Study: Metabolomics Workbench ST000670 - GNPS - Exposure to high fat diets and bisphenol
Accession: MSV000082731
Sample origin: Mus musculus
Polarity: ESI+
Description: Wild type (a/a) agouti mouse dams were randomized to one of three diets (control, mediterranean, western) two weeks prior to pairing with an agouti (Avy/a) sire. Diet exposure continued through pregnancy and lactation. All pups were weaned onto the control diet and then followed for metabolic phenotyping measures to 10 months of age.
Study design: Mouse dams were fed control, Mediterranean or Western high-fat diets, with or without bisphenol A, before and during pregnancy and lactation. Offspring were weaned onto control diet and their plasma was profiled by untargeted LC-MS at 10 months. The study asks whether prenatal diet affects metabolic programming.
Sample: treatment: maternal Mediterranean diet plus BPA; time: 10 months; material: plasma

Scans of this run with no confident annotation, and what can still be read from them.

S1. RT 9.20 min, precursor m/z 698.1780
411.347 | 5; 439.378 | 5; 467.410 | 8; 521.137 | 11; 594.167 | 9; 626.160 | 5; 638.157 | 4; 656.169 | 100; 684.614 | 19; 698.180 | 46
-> Losses from the precursor: C2H2O to 656.169. Tentative formulas, best first: C26H36NO21+ (score 0.19, explains 56%).

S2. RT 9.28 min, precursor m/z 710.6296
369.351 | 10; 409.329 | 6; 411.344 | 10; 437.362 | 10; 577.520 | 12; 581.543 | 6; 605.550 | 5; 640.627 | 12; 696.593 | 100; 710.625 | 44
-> Ion formula probably C43H84NO6+. Much of the strong signal is not assigned to this ion.

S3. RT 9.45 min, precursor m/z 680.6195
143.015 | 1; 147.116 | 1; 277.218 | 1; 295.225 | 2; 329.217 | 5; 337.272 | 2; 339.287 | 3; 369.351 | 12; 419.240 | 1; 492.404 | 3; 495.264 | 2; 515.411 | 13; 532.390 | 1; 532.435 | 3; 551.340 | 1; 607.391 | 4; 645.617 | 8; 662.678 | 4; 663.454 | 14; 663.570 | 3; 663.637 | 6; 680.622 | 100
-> Ion formula probably C42H82NO5+.

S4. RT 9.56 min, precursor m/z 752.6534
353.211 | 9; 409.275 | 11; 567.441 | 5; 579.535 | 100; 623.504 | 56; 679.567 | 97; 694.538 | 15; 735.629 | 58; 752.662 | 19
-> Losses from the precursor: NH3 to 735.629. Tentative formulas, best first: C49H86NO4+ (score 0.78, explains 81%). The first would be C49H82O4 as [M+NH4]+.

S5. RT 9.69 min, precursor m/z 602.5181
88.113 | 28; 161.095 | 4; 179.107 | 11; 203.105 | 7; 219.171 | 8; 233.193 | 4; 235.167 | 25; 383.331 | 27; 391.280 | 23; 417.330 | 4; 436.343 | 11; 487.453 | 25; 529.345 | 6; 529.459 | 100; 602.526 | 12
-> Small ions: 88.113 C5H14N+. Tentative formulas, best first: C38H68NO4+ (score 0.24, explains 67%).

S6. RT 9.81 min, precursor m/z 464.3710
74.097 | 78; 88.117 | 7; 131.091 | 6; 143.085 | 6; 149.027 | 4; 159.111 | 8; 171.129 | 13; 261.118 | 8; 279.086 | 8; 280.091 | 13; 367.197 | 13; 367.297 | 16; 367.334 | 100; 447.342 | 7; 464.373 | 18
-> Small ions: 143.085 C11H11+, 74.097 C4H12N+. Tentative formulas, best first: C28H50NO4+ (score 0.38, explains 48%).

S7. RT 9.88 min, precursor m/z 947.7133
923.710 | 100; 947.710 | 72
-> Ion formula probably C61H96NaO6+. A better scan would help confirm this.

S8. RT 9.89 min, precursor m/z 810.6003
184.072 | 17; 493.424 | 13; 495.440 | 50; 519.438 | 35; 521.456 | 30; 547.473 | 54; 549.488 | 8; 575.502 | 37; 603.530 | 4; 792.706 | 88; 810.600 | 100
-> Ion formula probably C46H85NO8P+. A better scan would help confirm this.

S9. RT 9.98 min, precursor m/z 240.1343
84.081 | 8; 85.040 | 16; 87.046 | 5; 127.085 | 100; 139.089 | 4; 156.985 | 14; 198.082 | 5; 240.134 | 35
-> Small ions: 85.040 C3H5N2O+, 84.081 C5H10N+.

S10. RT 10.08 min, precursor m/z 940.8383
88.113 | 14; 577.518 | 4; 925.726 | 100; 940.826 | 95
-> Ion formula probably C60H110NO6+. A better scan would help confirm this.

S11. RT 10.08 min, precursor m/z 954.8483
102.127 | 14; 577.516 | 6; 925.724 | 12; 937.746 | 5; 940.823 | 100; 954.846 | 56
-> Ion formula probably C61H112NO6+. A better scan would help confirm this. Much of the strong signal is not assigned to this ion.

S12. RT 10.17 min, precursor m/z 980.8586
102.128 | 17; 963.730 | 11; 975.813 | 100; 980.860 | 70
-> Ion formula probably C63H114NO6+. A better scan would help confirm this. Much of the strong signal is not assigned to this ion.

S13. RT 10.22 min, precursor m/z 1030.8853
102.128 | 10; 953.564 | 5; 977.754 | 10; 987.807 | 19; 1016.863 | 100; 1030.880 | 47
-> Ion formula probably C67H116NO6+. A better scan would help confirm this.

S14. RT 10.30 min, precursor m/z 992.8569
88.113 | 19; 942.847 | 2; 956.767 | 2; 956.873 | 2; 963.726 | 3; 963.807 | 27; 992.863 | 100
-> Ion formula probably C64H114NO6+. A better scan would help confirm this.

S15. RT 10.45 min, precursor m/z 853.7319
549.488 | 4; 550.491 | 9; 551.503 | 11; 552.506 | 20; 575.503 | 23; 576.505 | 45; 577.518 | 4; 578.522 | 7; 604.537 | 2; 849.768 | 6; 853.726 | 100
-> Ion formula probably C53H98NaO6+.
